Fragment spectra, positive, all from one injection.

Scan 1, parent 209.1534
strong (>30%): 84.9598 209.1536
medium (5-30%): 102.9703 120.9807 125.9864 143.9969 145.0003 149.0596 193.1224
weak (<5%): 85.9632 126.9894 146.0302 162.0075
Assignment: Ion formula C13H21O2+; adduct and structure open. Another ion of the same compound would help confirm this. Elutes at 305 s.

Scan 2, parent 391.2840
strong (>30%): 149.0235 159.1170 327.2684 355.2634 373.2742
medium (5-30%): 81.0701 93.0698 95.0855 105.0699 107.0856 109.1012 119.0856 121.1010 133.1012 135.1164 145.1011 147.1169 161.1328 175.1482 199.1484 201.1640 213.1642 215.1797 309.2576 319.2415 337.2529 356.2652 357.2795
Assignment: Losses from the precursor: H2O to 373.2742, 2 H2O to 355.2634, 3 H2O to 337.2529, CH2O2 + H2O to 327.2684. Peaks explained: 373.2742 C24H37O3+, 355.2634 C24H35O2+, 327.2684 C23H35O+, 149.0235 C8H5O3+. Likely 12-Ketolithocholic acid, CC(CCC(=O)O)C1CCC2C3CCC4CC(O)CCC4(C)C3CC(=O)C12C or a close isomer (C24H38O4, [M+H]+). Likely class: Steroids and steroid derivatives. Estimated probability 0.74. Elutes at 305 s.
Ranked candidates for C24H38O4 [M+H]+: 12-Ketolithocholic acid, CC(CCC(=O)O)C1CCC2C3CCC4CC(O)CCC4(C)C3CC(=O)C12C: 0.28 | 3beta-Hydroxy-11-oxo-5beta-cholan-24-oic Acid, CC(CCC(=O)O)C1CCC2C3CCC4CC(O)CCC4(C)C3C(=O)CC12C: 0.12 | 3alpha,7beta-Dihydroxy-5beta-chol-22-en-24-oic Acid, CC(C=CC(=O)O)C1CCC2C3C(O)CC4CC(O)CCC4(C)C3CCC12C: 0.06 | 7beta-Hydroxy-12-oxo-5beta-cholan-24-oic Acid, CC(CCC(=O)O)C1CCC2C3C(O)CC4CCCCC4(C)C3CC(=O)C12C: 0.05 | other: 0.49

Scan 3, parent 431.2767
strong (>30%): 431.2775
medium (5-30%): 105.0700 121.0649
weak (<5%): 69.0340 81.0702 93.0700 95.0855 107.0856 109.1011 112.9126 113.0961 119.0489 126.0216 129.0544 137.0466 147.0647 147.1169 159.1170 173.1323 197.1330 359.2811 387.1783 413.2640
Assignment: C24H40NaO5+; most likely C24H40O5 as [M+Na]+. No structure assigned. A better scan would help confirm this. Estimated probability 0.72. Elutes at 305 s.
Ranked candidates for C24H40O5 [M+Na]+: cholic acid, CC(CCC(=O)O)C1CCC2C3C(O)CC4CC(O)CCC4(C)C3CC(O)C12C: 0.08 | Muricholic acid, CC(CCC(=O)O)C1CCC2C3C(O)C(O)C4CC(O)CCC4(C)C3CCC12C: 0.06 | 6a,12a-Dihydroxylithocholic acid, CC(CCC(=O)O)C1CCC2C3CC(O)C4CC(O)CCC4(C)C3CC(O)C12C: 0.05 | 3alpha,11beta,12beta-Trihydroxy-5beta-cholan-24-oic Acid, CC(CCC(=O)O)C1CCC2C3CCC4CC(O)CCC4(C)C3C(O)C(O)C12C: 0.04 | 1,3,12-Trihydroxycholan-24-oic acid, CC(CCC(=O)O)C1CCC2C3CCC4CC(O)CC(O)C4(C)C3CC(O)C12C: 0.03 | other: 0.74

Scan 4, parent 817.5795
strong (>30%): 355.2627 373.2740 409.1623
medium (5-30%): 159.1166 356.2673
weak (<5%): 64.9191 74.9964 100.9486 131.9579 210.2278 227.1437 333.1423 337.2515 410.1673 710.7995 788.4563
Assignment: Fragments: 409.1623 C24H25O6+, 373.2740 C24H37O3+, 355.2627 C24H35O2+. Best ion formula, uncertain: C48H81O10+. Estimated probability 0.74. Elutes at 306 s.
Ranked candidates for C24H40O5 [2M+H]+: cholic acid, CC(CCC(=O)O)C1CCC2C3C(O)CC4CC(O)CCC4(C)C3CC(O)C12C: 0.30 | other: 0.70

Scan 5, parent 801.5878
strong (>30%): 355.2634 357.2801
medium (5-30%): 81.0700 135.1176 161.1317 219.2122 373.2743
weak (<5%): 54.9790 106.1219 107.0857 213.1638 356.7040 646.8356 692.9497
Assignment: Fragments with one fitting formula: 161.1317 C12H17+, 135.1176 C10H15+, 81.0700 C6H9+. Formula: undetermined. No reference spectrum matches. Elutes at 307 s.

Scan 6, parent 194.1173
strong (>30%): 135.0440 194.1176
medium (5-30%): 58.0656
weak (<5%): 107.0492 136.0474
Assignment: Losses from the precursor: C3H9N to 135.0440. Peaks explained: 135.0440 C8H7O2+, 107.0492 C7H7O+, 58.0656 C3H8N+. Tentatively (4-carboxyphenyl)methyl-trimethylazanium, C[N+](C)(C)Cc1ccc(C(=O)O)cc1 (C11H16NO2, [M]+). Estimated probability 0.58. Elutes at 308 s.
Ranked candidates for C11H16NO2 [M]+: (4-carboxyphenyl)methyl-trimethylazanium, C[N+](C)(C)Cc1ccc(C(=O)O)cc1: 0.58 | (3-carboxyphenyl)methyl-trimethylazanium, C[N+](C)(C)Cc1cccc(C(=O)O)c1: 0.06 | other: 0.36

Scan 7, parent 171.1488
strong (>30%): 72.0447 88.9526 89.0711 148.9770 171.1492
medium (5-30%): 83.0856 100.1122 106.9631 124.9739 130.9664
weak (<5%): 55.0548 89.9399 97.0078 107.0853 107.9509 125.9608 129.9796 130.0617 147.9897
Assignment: C9H19N2O+; most likely C9H18N2O as [M+H]+. No structure assigned. Elutes at 310 s.

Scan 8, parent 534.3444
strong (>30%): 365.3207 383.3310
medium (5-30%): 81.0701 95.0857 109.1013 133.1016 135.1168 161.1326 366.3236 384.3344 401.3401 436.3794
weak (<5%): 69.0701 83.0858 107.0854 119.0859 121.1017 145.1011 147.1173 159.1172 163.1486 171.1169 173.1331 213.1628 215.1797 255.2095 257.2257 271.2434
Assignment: Ion formula C27H52NO7S+; adduct and structure open. A better scan would help confirm this. Elutes at 312 s.

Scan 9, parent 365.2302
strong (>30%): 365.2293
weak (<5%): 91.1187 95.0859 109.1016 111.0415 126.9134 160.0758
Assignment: Best ion formula, uncertain: C19H34NaO5+. Another ion of the same compound would help confirm this. Estimated probability 0.52. Elutes at 312 s.

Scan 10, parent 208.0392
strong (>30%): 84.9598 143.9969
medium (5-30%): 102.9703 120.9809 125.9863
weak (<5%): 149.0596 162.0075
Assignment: Reads as calcium adduct ion (CaC7H10N3O2+). Estimated probability 0.80. Elutes at 313 s.

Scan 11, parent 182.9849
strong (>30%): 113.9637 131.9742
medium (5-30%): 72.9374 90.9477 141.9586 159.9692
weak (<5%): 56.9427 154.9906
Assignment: Likely inorganic or metal-containing ion. Estimated probability 0.80. Elutes at 313 s.

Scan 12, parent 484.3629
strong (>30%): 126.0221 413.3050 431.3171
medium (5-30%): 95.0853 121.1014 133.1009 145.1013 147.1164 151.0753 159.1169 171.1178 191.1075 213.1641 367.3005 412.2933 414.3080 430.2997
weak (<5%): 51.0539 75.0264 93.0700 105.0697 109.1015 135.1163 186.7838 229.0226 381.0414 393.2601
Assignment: Peaks explained: 431.3171 C27H43O4+, 413.3050 C27H41O3+. Likely CC(CCCC(CO)C(=O)O)C1CCC2C3C(O)CC4CC(O)CCC4(C)C3CC(O)C12C or a close isomer (C27H46O6, [M+NH4]+). Likely class: Steroids and steroid derivatives. Estimated probability 0.75. Elutes at 314 s.
Ranked candidates for C27H46O6 [M+NH4]+: CC(CCCC(CO)C(=O)O)C1CCC2C3C(O)CC4CC(O)CCC4(C)C3CC(O)C12C: 0.07 | CC(CCC(O)C(C)C(=O)O)C1CCC2C3C(O)CC4CC(O)CCC4(C)C3CC(O)C12C: 0.07 | CC(CCCC(C)C1CCC2C3C(O)CC4CC(O)CC(O)C4(C)C3CC(O)C12C)C(=O)O: 0.03 | other: 0.83

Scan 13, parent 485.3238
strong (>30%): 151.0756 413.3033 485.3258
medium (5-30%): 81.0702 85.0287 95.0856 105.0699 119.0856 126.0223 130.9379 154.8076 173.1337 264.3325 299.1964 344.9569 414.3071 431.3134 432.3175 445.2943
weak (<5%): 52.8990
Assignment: Best ion formula, uncertain: C30H45O5+. This spectrum alone may not be enough to confirm it. Estimated probability 0.65. Elutes at 315 s.

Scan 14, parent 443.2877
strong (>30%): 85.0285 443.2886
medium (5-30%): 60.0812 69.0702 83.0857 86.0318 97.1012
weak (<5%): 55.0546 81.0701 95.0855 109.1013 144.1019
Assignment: Best ion formula, uncertain: C24H40N2NaO4+. Another ion of the same compound would help confirm this. Estimated probability 0.90. Elutes at 315 s.

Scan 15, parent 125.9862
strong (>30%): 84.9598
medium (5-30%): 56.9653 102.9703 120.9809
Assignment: Reads as calcium adduct ion (CaC3H4NO2+). Estimated probability 0.65. Elutes at 315 s.

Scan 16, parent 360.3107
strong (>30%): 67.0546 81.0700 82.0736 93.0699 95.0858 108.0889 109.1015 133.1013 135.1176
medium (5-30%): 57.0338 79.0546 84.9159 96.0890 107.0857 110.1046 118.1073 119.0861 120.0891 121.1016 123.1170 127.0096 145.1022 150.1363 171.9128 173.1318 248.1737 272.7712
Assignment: Best ion formula, uncertain: C20H42NO4+. A better scan would help confirm this. Estimated probability 0.69. Elutes at 318 s.

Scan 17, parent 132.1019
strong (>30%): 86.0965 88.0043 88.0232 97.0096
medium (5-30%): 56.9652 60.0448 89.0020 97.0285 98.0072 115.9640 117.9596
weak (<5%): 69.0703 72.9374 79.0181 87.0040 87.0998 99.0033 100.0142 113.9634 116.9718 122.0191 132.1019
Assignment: Losses from the precursor: CH2O2 to 86.0965. Peaks explained: 86.0965 C5H12N+, 69.0703 C5H9+, 60.0448 C2H6NO+. C6H14NO2+; most likely C6H13NO2 as [M+H]+. No structure assigned. Much of the strong signal is not assigned to this ion. Elutes at 320 s.

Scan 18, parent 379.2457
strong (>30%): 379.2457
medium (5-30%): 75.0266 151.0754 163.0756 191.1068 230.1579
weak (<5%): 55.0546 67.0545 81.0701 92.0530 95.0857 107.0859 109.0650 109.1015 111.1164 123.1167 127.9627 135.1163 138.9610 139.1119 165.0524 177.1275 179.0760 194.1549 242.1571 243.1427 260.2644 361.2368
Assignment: Losses from the precursor: H2O to 361.2368. Fragments with one fitting formula: 135.1163 C10H15+, 111.1164 C8H15+, 109.1015 C8H13+, 109.0650 C7H9O+, 107.0859 C8H11+, 95.0857 C7H11+, 81.0701 C6H9+, 67.0545 C5H7+. Formula: undetermined. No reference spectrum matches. Elutes at 321 s.

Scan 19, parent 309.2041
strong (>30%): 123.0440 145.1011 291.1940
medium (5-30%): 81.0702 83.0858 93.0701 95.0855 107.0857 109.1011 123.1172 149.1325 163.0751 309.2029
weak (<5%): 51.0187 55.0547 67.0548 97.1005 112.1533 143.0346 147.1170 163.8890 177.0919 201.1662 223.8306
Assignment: Losses from the precursor: H2O to 291.1940. Best ion formula, uncertain: C18H29O4+. A better scan would help confirm this. Estimated probability 0.85. Elutes at 321 s.
